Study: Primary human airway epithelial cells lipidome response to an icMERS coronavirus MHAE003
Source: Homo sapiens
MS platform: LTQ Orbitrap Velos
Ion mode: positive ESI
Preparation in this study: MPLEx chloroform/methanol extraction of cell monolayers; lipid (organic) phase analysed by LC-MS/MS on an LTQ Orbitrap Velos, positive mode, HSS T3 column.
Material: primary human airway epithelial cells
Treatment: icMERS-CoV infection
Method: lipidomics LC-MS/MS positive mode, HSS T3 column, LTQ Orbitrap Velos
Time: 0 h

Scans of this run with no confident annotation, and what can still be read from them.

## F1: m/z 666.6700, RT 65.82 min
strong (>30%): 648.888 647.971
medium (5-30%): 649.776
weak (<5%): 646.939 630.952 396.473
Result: Reads as inorganic or metal-containing ion.

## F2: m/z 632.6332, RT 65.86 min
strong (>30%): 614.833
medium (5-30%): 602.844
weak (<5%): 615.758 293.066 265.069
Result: The ion is C42H82NO2+. A better scan would help confirm this. Some main peaks are unassigned, so the spectrum may be mixed.

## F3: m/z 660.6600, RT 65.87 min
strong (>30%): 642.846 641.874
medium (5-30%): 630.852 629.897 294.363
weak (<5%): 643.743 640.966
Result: Reads as inorganic or metal-containing ion. A better scan would help confirm this.
